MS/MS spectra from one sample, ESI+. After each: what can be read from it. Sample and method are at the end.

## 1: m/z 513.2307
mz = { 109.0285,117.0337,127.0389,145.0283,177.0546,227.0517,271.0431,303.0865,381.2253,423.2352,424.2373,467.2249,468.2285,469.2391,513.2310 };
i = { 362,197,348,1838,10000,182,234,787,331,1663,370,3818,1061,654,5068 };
ion = ["","","","C9H5O2+","C10H9O3+","","","","","C21H36NaO7+","","C22H36NaO9+","","","precursor"]
Annotation: Likely formula C23H38O11 ([M+Na]+, ion C23H38NaO11+). This ion alone may not settle the call. RT 3.8 min.

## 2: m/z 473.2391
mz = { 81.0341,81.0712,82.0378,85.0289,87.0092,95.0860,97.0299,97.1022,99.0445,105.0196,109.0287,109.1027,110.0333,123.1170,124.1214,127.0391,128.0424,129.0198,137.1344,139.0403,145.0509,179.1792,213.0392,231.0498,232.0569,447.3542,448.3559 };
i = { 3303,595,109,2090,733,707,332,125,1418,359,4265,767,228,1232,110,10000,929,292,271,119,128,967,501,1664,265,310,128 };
ion = ["C5H5O+","","","C4H5O2+","","C7H11+","","","C5H7O2+","","C6H5O2+","","","C9H15+","","C6H7O3+","","","","","","C13H23+","C9H9O6+","C7H9N3O6+•","","",""]
Annotation: Tentative composition C24H33N4O6+. This spectrum alone may not be enough to confirm it. RT 3.8 min.

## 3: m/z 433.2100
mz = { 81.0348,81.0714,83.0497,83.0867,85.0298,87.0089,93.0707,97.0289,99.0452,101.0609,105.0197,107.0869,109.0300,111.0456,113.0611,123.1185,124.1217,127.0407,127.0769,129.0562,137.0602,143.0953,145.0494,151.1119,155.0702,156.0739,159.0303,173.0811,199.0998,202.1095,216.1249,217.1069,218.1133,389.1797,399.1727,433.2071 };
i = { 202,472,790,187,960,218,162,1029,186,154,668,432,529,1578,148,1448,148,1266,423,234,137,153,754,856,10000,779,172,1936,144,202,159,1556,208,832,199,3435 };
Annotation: Small ions: 173.0811 C8H13O4+, 155.0702 C8H11O3+, 151.1119 C10H15O+, 97.0289 C5H5O2+, 83.0497 C5H7O+. No formula scored well. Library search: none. RT 3.8 min.

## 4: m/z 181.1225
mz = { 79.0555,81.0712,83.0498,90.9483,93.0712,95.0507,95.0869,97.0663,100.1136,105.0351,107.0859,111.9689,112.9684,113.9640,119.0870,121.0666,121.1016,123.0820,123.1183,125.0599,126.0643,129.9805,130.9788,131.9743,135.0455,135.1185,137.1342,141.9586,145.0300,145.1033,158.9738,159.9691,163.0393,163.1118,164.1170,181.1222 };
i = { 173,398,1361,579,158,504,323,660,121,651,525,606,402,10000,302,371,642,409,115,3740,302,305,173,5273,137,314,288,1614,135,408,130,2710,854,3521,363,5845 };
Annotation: Composition C11H17O2+; not identified further. This scan alone may not settle the call. Some main peaks are unassigned, so the spectrum may be mixed. RT 3.8 min.

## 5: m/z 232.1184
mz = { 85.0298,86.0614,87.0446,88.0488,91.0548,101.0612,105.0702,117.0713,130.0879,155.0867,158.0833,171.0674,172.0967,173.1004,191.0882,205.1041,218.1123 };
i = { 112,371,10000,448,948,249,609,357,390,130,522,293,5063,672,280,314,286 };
ion = ["","","C4H7O2+","","C7H7+","","C8H9+","","","","","","C8H14NO3+","","","",""]
Annotation: [M+H]+ of C10H17NO5; best candidate, uncertain: 2-[acetyl(2-acetyloxyethyl)amino]ethyl acetate, CC(=O)OCCN(CCOC(C)=O)C(C)=O. This ion alone may not settle the call. RT 3.8 min.

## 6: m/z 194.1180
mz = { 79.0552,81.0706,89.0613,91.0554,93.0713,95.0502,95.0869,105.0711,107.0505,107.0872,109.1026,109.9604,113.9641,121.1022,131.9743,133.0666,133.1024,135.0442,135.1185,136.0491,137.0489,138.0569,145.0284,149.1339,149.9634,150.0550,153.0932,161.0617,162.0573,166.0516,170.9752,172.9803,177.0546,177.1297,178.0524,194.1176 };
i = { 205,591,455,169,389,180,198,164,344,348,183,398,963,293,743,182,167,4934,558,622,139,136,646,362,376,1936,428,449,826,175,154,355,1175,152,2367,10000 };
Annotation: Composition C11H16NO2+; not identified further. This scan alone may not settle the call. RT 3.8 min.

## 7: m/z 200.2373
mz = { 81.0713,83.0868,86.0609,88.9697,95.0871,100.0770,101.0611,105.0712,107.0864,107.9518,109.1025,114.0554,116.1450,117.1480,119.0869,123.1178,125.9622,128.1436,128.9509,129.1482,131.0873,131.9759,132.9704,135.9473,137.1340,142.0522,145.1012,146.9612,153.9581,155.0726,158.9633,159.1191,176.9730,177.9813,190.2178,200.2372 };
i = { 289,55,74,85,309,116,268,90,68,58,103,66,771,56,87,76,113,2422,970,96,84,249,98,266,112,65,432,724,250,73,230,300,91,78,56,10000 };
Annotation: Tentative composition C13H30N+. RT 3.8 min.

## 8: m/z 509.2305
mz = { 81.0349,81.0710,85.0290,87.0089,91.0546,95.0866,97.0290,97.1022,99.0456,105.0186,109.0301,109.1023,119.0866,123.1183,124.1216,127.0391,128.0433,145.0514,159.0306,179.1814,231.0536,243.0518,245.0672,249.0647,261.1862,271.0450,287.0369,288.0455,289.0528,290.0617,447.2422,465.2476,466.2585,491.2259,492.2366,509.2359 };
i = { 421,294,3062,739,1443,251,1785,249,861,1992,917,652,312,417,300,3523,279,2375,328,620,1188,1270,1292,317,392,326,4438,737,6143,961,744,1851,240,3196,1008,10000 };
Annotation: Small ions: 145.0514 C7H5N4+, 127.0391 C6H7O3+, 105.0186 C3H5O4+, 97.0290 C5H5O2+, 91.0546 C7H7+, 85.0290 C4H5O2+. Commonly read as 91.0546 (benzyl or tropylium), though other structures fit. No formula scored well. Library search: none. RT 3.8 min.

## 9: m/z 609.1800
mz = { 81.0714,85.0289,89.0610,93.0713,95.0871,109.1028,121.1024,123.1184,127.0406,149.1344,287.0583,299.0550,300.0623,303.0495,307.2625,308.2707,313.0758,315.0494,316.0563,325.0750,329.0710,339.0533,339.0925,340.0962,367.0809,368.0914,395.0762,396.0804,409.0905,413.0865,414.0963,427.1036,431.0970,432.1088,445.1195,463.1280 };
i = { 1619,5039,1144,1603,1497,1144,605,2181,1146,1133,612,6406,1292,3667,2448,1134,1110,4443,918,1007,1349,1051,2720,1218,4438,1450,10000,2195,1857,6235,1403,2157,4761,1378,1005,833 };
ion = ["","C4H5O2+","","","","","","","","","","C16H11O6+","C16H12O6+•","C15H11O7+","","","C10H17O11+","C16H11O7+","","","C10H17O12+","","C12H19O11+","","C20H15O7+","","","","","C21H17O9+","C21H18O9+•","C22H19O9+","C21H19O10+","","C15H25O15+",""]
Annotation: Composition C28H33O15+; not identified further. Class: Flavonoids. RT 3.8 min.

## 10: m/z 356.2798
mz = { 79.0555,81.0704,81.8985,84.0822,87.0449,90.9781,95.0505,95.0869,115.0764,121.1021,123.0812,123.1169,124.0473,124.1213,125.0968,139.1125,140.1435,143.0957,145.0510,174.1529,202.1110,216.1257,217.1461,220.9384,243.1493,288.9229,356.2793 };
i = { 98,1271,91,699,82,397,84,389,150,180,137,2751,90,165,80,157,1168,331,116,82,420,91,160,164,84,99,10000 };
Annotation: Tentative formulas, best first: C20H38NO4+ (40% of fragment height). Assuming C20H38NO4+: main product ions: 140.1435 C9H18N+, 139.1125 C9H15O+, 123.1169 C9H15+, 123.0812 C8H11O+, 121.1021 C9H13+, 115.0764 C6H11O2+, 81.0704 C6H9+. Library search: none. RT 3.9 min.

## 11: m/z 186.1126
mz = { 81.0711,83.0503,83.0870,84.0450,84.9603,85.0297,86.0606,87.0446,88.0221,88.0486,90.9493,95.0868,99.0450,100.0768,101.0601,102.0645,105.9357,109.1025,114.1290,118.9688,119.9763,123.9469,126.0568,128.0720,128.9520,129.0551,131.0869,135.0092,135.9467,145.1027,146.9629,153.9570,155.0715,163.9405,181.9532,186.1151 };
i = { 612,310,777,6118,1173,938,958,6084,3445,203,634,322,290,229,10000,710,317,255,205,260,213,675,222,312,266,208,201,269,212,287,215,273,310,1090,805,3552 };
ion = ["","","","C4H6NO+","","","C4H8NO+","C4H7O2+","","","","","","","C5H9O2+","","","","","","","","","","","","","","","","","","","","",""]
Annotation: Tentative composition C9H16NO3+. RT 3.9 min.

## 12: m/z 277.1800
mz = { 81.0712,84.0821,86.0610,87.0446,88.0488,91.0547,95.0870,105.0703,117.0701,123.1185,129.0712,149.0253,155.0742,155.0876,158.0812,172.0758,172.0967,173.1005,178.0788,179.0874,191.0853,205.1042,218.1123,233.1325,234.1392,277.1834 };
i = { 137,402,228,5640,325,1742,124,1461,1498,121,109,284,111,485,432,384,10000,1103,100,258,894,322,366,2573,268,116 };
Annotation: Tentative composition C17H25O3+. This spectrum alone may not be enough to confirm it. Some main peaks are unassigned, so the spectrum may be mixed. RT 3.9 min.

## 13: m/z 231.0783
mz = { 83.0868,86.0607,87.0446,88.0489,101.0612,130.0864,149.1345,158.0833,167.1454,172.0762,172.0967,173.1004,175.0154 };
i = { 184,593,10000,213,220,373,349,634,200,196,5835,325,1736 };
ion = ["","","C4H7O2+","","","","","","","","","","C8H8KO2+"]
Annotation: Tentative composition C12H16KO2+. This ion alone may not settle the call. RT 3.9 min.

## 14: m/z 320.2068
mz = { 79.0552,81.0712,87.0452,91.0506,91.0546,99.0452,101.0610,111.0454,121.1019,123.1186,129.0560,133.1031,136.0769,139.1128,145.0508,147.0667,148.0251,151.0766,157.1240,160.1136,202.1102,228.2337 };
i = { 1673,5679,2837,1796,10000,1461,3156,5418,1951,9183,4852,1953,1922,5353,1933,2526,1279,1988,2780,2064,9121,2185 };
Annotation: Tentative composition C15H30NO6+. This spectrum alone may not be enough to confirm it. RT 4.0 min.

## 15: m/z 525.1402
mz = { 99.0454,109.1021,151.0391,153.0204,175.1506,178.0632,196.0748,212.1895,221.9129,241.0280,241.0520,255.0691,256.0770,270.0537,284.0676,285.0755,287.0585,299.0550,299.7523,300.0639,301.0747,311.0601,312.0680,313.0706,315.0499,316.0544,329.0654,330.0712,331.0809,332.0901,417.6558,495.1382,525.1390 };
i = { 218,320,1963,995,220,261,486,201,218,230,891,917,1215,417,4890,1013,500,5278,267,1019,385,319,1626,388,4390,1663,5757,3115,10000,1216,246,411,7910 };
ion = ["","","C8H7O3+","","","","","","","","","","","","C16H12O5+•","C16H13O5+","","C16H11O6+","","C16H12O6+•","","","","","C16H11O7+","","C17H13O7+","","C17H15O7+","C17H16O7+•","","","precursor"]
Annotation: Likely formula C27H24O11 ([M+H]+, ion C27H25O11+). RT 4.0 min.
Possible structures for C27H24O11 [M+H]+ (probability): COc1cc(C(=O)C(CO)Oc2c(OC)cc(-c3cc(=O)c4c(O)cc(O)cc4o3)cc2OC)ccc1O (in silico), p=20%; none of these, p=80%

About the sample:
Organism: Zea mays
Mass spectrometer: Q-Exactive
Health: infected
Method: Q-Exactive LC-MS/MS
Project: 3D-Maize I
